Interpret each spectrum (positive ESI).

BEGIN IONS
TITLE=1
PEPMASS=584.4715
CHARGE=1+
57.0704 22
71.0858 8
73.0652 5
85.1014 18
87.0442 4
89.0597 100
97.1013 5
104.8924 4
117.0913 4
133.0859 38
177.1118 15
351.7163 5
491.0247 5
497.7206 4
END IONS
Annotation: Tentatively CCCCCCCCCCCCCCOCCOCCOCCOCCOCCOCCOCCOCCO or a related isomer (C30H62O9, [M+NH4]+). Likely class: Organooxygen compounds. Confidence 0.60. tR 7.6 min.
Ranked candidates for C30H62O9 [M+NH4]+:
- CCCCCCCCCCCCCCOCCOCCOCCOCCOCCOCCOCCOCCO: 60%
- something else: 40%
Fragment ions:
- 177.1118 C8H17O4+
- 133.0859 C6H13O3+
- 117.0913 C6H13O2+
- 97.1013 C7H13+
- 89.0597 C4H9O2+
- 87.0442 C4H7O2+
- 85.1014 C6H13+
- 73.0652 C4H9O+
- 71.0858 C5H11+
- 57.0704 C4H9+

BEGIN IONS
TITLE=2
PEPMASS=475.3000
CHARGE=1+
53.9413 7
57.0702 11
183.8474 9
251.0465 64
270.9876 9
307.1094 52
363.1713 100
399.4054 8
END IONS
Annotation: Tentatively bis(2,4-ditert-butylphenyl) hydrogen phosphate, CC(C)(C)c1ccc(OP(=O)(O)Oc2ccc(C(C)(C)C)cc2C(C)(C)C)c(C(C)(C)C)c1 (C28H43O4P, [M+H]+). Likely class: Organic phosphoric acids and derivatives. Confidence 0.57. tR 7.7 min.
Ranked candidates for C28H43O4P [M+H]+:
- bis(2,4-ditert-butylphenyl) hydrogen phosphate, CC(C)(C)c1ccc(OP(=O)(O)Oc2ccc(C(C)(C)C)cc2C(C)(C)C)c(C(C)(C)C)c1: 57%
- something else: 43%
Fragment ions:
- 363.1713 C20H28O4P+
- 307.1094 C16H20O4P+
- 251.0465 C12H12O4P+
- 57.0702 C4H9+

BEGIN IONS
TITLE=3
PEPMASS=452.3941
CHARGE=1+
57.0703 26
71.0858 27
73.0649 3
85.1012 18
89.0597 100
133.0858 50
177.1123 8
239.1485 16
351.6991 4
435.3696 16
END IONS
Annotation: Tentatively CCCCCCCCCCCCCCOCCOCCOCCOCCOCCO or a related isomer (C24H50O6, [M+NH4]+). Likely class: Organooxygen compounds. Confidence 0.55. tR 7.7 min.
Ranked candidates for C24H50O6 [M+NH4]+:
- CCCCCCCCCCCCCCOCCOCCOCCOCCOCCO: 55%
- something else: 45%
Fragment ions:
- 435.3696 C24H51O6+
- 239.1485 C10H23O6+
- 85.1012 C6H13+
- 71.0858 C5H11+
- 57.0703 C4H9+

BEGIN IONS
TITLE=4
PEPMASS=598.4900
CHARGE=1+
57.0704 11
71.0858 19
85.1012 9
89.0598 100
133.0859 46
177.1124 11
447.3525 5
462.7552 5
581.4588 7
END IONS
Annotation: Tentatively CCCCCCCCCCCCCCCOCCOCCOCCOCCOCCOCCOCCOCCO or a related isomer (C31H64O9, [M+NH4]+). Likely class: Organooxygen compounds. Confidence 0.63. tR 8.0 min.
Ranked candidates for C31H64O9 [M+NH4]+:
- CCCCCCCCCCCCCCCOCCOCCOCCOCCOCCOCCOCCOCCO: 63%
- something else: 37%
Fragment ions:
- 85.1012 C6H13+
- 71.0858 C5H11+
- 57.0704 C4H9+

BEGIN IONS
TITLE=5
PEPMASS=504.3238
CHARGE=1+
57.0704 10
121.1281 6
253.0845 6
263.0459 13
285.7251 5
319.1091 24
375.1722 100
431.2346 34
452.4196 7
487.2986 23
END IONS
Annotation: Tentatively CC(C)(C)c1cc2c(c(C(C)(C)C)c1)OP(=O)(O)Oc1c(cc(C(C)(C)C)cc1C(C)(C)C)C2 (C29H43O4P, [M+NH4]+). Confidence 0.62. tR 8.1 min.
Ranked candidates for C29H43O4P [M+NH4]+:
- CC(C)(C)c1cc2c(c(C(C)(C)C)c1)OP(=O)(O)Oc1c(cc(C(C)(C)C)cc1C(C)(C)C)C2: 62%
- something else: 38%
Fragment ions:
- 487.2986 C29H44O4P+
- 431.2346 C25H36O4P+
- 375.1722 C21H28O4P+
- 319.1091 C17H20O4P+
- 263.0459 C13H12O4P+
- 57.0704 C4H9+

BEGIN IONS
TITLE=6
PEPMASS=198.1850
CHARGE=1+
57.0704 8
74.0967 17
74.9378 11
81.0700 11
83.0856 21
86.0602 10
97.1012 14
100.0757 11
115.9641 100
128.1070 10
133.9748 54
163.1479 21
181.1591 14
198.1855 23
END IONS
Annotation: The ion is C12H24NO+. Some main peaks are unassigned, so the spectrum may be mixed. tR 8.1 min.

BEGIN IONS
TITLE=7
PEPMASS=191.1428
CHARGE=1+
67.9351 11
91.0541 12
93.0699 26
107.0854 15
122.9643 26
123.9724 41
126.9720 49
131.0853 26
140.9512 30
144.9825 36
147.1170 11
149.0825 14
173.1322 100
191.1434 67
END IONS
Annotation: The ion is C13H19O+. tR 8.1 min.

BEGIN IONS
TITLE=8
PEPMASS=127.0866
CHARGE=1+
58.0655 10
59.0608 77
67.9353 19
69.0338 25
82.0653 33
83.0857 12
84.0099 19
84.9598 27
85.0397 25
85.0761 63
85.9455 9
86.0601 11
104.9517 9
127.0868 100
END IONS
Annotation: Tentatively 2,4-dimethyl-4,5-dihydro-1H-pyrimidin-6-one, CC1=NC(C)CC(=O)N1 (C6H10N2O, [M+H]+). Confidence 0.61. tR 8.1 min.
Ranked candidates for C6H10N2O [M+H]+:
- 2,4-dimethyl-4,5-dihydro-1H-pyrimidin-6-one, CC1=NC(C)CC(=O)N1: 61%
- 2-methyl-1,4,5,6-tetrahydro-1,3-diazepin-7-one, CC1=NCCCC(=O)N1: 4%
- something else: 35%
Fragment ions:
- 127.0868 C6H11N2O+ precursor
- 86.0601 C4H8NO+
- 85.0761 C4H9N2+
- 85.0397 C3H5N2O+
- 82.0653 C5H8N+
- 69.0338 C4H5O+
- 59.0608 C2H7N2+
- 58.0655 C3H8N+

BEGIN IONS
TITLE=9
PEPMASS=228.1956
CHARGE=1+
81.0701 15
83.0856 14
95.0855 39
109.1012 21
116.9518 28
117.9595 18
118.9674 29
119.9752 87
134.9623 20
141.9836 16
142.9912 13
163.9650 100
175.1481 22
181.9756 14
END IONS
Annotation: Best ion formula, uncertain: C13H26NO2+. This spectrum alone may not be enough to confirm it. Some main peaks are unassigned, so the spectrum may be mixed. tR 8.1 min.

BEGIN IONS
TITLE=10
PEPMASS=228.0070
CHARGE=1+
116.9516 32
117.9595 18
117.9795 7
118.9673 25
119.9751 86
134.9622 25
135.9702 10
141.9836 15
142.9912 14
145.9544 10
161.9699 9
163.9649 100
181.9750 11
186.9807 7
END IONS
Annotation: Likely inorganic or metal-containing ion. Confidence 0.80. tR 8.2 min.

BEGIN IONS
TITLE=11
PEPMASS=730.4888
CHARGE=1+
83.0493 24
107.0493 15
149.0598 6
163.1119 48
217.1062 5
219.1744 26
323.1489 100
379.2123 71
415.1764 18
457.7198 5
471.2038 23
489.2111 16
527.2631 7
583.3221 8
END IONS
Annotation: Ion C42H68NO9+, likely [M+NH4]+ of C42H64O9; structure open. Likely class: Benzene and substituted derivatives. Confidence 0.88. tR 8.3 min.
Ranked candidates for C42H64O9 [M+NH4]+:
- CCC(=O)OCC(CO)(COC(=O)CCc1cc(C(C)(C)C)c(O)c(C(C)(C)C)c1)COC(=O)CCc1cc(C(C)(C)C)c(O)c(C(C)(C)C)c1 (in silico): 12%
- CC(C)(C)c1cc(CCC(=O)OCC(CO)(COCC2CO2)COC(=O)CCc2cc(C(C)(C)C)c(O)c(C(C)(C)C)c2)cc(C(C)(C)C)c1O (in silico): 8%
- something else: 80%
Fragment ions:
- 489.2111 C26H33O9+
- 415.1764 C23H27O7+
- 379.2123 C21H31O6+
- 323.1489 C17H23O6+
- 219.1744 C15H23O+
- 217.1062 C10H17O5+
- 163.1119 C11H15O+
- 149.0598 C9H9O2+
- 107.0493 C7H7O+
- 83.0493 C5H7O+

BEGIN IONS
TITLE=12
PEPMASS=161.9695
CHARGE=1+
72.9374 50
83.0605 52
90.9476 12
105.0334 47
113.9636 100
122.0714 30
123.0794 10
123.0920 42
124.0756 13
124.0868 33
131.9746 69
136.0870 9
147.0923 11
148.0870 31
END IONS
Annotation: Not annotated. tR 8.3 min.

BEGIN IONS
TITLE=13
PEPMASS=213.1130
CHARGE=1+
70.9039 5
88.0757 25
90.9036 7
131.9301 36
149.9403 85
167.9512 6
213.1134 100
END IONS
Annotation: Likely inorganic or metal-containing ion. Confidence 0.80. tR 8.9 min.

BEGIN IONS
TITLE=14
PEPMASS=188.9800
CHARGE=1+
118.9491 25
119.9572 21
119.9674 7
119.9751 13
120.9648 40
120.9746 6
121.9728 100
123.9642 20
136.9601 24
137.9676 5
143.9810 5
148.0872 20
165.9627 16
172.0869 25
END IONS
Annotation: Likely inorganic or metal-containing ion. Confidence 0.80. tR 9.0 min.

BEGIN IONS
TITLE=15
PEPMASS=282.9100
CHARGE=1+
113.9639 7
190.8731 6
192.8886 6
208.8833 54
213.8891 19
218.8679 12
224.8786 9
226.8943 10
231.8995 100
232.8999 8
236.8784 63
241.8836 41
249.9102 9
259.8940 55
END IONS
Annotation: Likely inorganic or metal-containing ion. Confidence 0.80. tR 9.1 min.

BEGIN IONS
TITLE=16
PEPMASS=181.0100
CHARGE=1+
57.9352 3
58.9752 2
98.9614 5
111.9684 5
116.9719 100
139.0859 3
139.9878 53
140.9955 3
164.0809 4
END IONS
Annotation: Likely inorganic or metal-containing ion. Confidence 0.80. tR 9.6 min.

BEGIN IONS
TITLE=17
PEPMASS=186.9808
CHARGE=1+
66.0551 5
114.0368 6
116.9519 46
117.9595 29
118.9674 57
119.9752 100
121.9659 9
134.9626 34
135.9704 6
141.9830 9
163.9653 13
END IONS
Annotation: Likely inorganic or metal-containing ion. Confidence 0.80. tR 9.8 min.

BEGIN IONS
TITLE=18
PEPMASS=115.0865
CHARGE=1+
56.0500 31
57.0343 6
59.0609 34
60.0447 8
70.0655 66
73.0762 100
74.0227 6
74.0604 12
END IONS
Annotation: Ion C5H11N2O+, likely [M+H]+ of C5H10N2O; structure open. Confidence 0.74. tR 9.9 min.
Ranked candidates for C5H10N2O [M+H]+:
- N-ethanimidoyl-N-methylacetamide, CC(=N)N(C)C(C)=O: 10%
- something else: 90%
Fragment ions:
- 74.0604 C3H8NO+
- 73.0762 C3H9N2+
- 70.0655 C4H8N+
- 60.0447 C2H6NO+
- 59.0609 C2H7N2+
- 57.0343 C3H5O+
- 56.0500 C3H6N+

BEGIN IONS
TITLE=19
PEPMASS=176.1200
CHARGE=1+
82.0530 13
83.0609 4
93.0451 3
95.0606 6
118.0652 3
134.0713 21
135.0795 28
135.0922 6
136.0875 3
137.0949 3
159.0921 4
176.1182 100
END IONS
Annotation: Ion C10H14N3+, likely [M+H]+ of C10H13N3; structure open. Confidence 0.89. tR 11.7 min.
Fragment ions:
- 176.1182 C10H14N3+ precursor
- 159.0921 C10H11N2+
- 137.0949 C7H11N3+•
- 136.0875 C7H10N3+
- 135.0922 C8H11N2+
- 135.0795 C7H9N3+•
- 134.0713 C7H8N3+
- 118.0652 C8H8N+
- 95.0606 C5H7N2+
- 93.0451 C5H5N2+
- 83.0609 C4H7N2+

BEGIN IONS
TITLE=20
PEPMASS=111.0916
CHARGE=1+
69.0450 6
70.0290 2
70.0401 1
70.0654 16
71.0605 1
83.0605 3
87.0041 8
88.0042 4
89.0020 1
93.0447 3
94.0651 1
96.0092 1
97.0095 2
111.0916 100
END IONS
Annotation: The ion is C6H11N2+. This scan alone may not settle the call. Confidence 0.98. tR 11.7 min.
Fragment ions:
- 111.0916 C6H11N2+ precursor
- 94.0651 C6H8N+
- 83.0605 C4H7N2+
- 71.0605 C3H7N2+
- 70.0654 C4H8N+
- 69.0450 C3H5N2+

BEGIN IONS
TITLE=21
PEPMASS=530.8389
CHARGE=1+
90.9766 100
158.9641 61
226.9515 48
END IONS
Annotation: Reads as salt cluster ion (C5H9O12Cl2Na7K+). Confidence 0.85. tR 11.8 min.

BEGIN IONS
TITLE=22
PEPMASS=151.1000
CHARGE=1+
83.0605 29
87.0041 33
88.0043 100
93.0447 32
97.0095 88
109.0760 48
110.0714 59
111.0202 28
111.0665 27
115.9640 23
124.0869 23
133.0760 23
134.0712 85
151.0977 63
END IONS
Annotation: Best ion formula, uncertain: C7H11N4+. tR 11.8 min.

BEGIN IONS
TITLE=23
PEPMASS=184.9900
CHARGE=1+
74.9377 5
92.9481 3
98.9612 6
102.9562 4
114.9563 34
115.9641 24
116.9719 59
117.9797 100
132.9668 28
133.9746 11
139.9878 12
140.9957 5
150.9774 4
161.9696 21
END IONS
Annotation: Likely inorganic or metal-containing ion. Confidence 0.80. tR 11.8 min.

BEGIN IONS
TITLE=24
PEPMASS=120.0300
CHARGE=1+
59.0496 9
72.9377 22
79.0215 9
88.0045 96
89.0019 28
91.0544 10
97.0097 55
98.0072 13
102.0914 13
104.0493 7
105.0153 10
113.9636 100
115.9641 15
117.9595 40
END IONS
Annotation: Neutral losses: CH4O to 88.0045. tR 11.8 min.

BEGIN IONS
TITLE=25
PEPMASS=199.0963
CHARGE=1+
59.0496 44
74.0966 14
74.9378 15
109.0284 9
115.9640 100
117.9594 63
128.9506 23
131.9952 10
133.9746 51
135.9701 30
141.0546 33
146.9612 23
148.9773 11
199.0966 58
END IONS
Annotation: Best ion formula, uncertain: C10H15O4+. This spectrum alone may not be enough to confirm it. Some main peaks are unassigned, so the spectrum may be mixed. tR 11.8 min.

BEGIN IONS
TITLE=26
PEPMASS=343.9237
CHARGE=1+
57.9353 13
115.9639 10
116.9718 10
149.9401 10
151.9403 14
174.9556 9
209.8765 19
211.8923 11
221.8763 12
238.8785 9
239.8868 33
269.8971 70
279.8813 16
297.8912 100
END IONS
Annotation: Likely inorganic or metal-containing ion. Confidence 0.80. tR 11.9 min.

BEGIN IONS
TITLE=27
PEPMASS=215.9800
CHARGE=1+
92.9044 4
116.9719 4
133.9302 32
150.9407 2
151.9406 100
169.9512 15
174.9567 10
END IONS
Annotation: Likely inorganic or metal-containing ion. Confidence 0.80. tR 11.9 min.

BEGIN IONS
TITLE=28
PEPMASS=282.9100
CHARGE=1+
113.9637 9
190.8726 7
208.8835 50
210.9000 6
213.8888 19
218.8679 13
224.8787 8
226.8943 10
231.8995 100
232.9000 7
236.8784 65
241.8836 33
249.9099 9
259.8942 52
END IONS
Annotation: Likely inorganic or metal-containing ion. Confidence 0.80. tR 11.9 min.

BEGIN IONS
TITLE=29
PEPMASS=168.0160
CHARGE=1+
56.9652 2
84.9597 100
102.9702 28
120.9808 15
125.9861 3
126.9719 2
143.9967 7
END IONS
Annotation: Likely inorganic or metal-containing ion. Confidence 0.80. tR 12.0 min.

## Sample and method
Organism or sample type: Homo sapiens
MS platform: Q Exactive
Preparation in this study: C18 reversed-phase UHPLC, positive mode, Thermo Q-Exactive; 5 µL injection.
Run details: method: C18 reversed-phase, positive mode, Q Exactive; time: 12:00
Dataset: SEED - - part 1 Jan 2018
